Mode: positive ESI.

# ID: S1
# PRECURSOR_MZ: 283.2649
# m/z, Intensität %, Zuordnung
247.2442, 100, C18H31+ (2 H2O lost)
265.2533, 69, C18H33O+ (H2O lost)
266.2567, 42, 
185.1578, 32, 
139.1085, 31, 
109.1016, 30, C8H13+
125.0942, 29, 
153.1278, 29, C10H17O+
177.1658, 28, 
129.0917, 26, C7H13O2+
191.1845, 25, 
101.0601, 23, C5H9O2+
171.1379, 18, C10H19O2+
181.1618, 17, 
135.1155, 16, C10H15+
149.1339, 16, C11H17+
167.1388, 15, 
195.1777, 15, 
223.2071, 15, C15H27O+ (C3H8O lost)
99.1192, 14, 
97.0658, 12, C6H9O+
204.0872, 12, 
209.2023, 12, 
222.9575, 12, 
141.1651, 12, C10H21+
150.1395, 12, 
143.1046, 11, 
172.1454, 11, 
175.0785, 11, 
113.1371, 11, 
125.1354, 11, 
133.1009, 11, C10H13+
85.0986, 10, 
179.1372, 10, 
163.1462, 9, 
240.2363, 9, 
Annotation: Likely formula C18H34O2 ([M+H]+, ion C18H35O2+). Likely class: Fatty Acyls. Estimated probability 0.80. Retention time: 10.5 min.

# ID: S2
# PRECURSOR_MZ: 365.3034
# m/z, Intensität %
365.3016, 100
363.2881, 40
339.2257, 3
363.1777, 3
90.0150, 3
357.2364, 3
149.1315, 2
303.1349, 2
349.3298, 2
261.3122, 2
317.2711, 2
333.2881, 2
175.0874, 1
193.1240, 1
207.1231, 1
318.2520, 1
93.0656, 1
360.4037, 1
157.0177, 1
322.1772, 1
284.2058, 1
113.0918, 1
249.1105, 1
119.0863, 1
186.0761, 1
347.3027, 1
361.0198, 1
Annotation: Composition C21H42NaO3+; not identified further. This ion alone may not settle the call. Retention time: 10.5 min.

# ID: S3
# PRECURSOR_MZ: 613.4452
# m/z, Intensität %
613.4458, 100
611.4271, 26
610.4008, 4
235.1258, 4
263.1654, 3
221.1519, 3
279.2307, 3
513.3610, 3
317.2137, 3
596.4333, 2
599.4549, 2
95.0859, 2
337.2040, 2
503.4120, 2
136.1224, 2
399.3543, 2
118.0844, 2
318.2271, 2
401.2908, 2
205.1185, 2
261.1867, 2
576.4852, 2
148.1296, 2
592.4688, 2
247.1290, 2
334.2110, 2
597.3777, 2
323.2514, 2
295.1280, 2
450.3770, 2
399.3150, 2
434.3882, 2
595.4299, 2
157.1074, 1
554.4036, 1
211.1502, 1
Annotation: Ion formula probably C36H62NaO6+. This ion alone may not settle the call. Retention time: 10.5 min.

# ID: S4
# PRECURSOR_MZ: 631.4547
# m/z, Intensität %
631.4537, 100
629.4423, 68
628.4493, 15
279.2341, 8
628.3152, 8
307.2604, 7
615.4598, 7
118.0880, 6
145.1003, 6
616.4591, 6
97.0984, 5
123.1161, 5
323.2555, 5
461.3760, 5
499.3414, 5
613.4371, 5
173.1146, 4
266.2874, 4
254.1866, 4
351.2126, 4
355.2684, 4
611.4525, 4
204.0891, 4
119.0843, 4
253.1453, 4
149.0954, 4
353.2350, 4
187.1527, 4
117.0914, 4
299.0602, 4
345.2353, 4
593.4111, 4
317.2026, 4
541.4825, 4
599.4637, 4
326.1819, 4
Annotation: Ion formula probably C38H63O7+. This scan alone may not settle the call. Retention time: 10.5 min.

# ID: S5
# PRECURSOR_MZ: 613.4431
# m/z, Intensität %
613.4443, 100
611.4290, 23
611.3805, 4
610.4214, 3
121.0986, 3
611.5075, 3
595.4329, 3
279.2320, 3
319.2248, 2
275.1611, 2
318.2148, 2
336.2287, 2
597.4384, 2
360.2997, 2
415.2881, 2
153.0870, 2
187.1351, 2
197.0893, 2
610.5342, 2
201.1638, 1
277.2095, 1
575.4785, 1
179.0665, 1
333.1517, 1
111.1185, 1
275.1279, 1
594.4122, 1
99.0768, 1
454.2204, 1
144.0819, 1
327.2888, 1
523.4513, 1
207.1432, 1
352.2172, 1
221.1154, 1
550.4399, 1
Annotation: Composition C36H62NaO6+; not identified further. This ion alone may not settle the call. Retention time: 10.6 min.

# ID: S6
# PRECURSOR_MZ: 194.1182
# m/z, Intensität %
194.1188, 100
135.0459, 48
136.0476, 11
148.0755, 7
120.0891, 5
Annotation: Likely formula C11H15NO2 ([M+H]+, ion C11H16NO2+). Retention time: 10.6 min.

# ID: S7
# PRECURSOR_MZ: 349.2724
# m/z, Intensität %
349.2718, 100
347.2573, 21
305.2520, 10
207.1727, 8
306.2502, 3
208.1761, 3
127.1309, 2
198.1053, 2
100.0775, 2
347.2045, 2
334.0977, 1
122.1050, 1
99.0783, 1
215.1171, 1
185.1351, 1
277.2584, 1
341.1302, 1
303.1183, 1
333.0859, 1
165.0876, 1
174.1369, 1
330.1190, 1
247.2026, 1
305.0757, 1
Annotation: Ion formula probably C22H37O3+. This scan alone may not settle the call. Retention time: 10.6 min.

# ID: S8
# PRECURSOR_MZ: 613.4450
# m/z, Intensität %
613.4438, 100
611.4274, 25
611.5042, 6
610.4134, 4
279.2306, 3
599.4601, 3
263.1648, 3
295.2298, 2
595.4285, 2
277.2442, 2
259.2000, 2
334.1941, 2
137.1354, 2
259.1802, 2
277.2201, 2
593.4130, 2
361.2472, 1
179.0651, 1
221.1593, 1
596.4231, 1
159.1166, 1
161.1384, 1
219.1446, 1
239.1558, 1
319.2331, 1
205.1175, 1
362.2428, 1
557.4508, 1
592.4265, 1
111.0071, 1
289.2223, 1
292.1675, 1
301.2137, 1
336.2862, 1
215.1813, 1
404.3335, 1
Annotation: Ion formula probably C38H61O6+. This scan alone may not settle the call. Retention time: 10.6 min.

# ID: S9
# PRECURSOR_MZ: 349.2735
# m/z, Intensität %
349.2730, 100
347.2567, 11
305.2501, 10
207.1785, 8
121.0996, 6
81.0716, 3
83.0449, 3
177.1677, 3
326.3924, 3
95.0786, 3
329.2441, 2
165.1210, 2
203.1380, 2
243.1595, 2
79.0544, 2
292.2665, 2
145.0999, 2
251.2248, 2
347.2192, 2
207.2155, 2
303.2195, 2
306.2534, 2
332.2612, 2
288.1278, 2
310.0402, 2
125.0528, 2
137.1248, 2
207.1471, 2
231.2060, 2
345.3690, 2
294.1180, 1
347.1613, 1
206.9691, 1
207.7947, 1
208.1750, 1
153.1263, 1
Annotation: Ion formula probably C22H37O3+. Retention time: 10.6 min.

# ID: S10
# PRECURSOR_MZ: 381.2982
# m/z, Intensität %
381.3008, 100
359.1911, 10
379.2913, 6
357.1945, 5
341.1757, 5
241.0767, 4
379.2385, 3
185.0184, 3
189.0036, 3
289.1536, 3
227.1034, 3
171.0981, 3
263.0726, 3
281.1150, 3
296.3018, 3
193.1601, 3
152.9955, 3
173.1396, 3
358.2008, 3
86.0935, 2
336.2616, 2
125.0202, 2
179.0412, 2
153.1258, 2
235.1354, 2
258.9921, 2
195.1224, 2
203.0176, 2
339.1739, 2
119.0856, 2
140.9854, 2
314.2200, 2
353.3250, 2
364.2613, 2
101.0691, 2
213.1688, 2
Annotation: Ion formula probably C21H42NaO4+. This scan alone may not settle the call. Retention time: 10.6 min.

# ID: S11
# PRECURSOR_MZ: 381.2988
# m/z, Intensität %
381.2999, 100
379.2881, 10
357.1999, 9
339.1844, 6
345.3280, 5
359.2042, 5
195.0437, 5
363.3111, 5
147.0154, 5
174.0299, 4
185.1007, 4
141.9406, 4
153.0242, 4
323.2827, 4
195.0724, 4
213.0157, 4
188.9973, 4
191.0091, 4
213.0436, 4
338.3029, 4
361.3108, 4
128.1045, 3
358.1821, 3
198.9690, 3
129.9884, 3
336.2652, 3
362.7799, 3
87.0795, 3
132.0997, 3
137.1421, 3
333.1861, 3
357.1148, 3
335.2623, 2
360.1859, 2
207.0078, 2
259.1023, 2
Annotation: Ion formula probably C21H42NaO4+. This scan alone may not settle the call. Retention time: 10.6 min.

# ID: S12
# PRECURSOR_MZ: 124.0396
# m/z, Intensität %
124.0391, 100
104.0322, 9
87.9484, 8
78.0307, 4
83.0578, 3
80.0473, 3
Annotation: Ion formula probably C6H6NO2+. Retention time: 10.6 min.

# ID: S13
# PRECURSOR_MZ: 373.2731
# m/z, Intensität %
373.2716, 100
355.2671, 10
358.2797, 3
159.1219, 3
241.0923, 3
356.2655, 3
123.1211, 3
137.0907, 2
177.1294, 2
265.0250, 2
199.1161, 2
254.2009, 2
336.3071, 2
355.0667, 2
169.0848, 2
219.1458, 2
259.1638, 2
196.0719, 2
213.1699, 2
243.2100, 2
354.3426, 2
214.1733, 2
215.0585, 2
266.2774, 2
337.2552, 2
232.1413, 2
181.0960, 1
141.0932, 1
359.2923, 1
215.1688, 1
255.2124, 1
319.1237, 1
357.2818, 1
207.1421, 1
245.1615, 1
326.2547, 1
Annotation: Ion formula probably C24H37O3+. This scan alone may not settle the call. Retention time: 10.6 min.

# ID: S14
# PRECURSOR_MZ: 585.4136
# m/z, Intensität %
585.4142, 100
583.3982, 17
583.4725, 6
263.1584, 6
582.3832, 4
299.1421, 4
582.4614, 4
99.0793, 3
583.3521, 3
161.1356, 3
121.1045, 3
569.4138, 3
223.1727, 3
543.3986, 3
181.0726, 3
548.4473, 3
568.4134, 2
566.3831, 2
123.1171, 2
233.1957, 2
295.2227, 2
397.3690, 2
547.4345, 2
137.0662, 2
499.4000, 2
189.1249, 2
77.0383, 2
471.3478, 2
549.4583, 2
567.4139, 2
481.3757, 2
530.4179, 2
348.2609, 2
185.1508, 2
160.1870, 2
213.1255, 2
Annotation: Neutral losses: C2H2O to 543.3986. Small ions: 123.1171 C9H15+. Retention time: 10.6 min.

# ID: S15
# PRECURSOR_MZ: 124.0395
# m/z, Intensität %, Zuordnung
124.0398, 100, precursor
80.0368, 4, 
106.0290, 3, C6H4NO+ (H2O lost)
84.0441, 3, 
Annotation: Likely formula C6H5NO2 ([M+H]+, ion C6H6NO2+). Estimated probability 0.87. Retention time: 10.6 min.
Possible structures for C6H5NO2 [M+H]+ (probability): 4-nitrosophenol, O=Nc1ccc(O)cc1 (0.12); O=C1C(=O)N2C=CCC12 (in silico) (0.07); other (0.81)

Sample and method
Sample origin: Mus musculus
Instrument: maXis
Study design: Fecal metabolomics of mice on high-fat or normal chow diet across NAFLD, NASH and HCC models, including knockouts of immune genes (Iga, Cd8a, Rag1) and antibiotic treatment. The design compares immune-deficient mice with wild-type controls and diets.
This injection: strain: C57Bl/6; extract: ethanol-water (9:1); treatment: high-fat diet; genotype: Cd8a knockout; antibiotics: none; health: NASH, obesity, CD8KO; time: 6 months; method: reverse phase C18, ESI positive, maXis Impact HD; material: feces
Data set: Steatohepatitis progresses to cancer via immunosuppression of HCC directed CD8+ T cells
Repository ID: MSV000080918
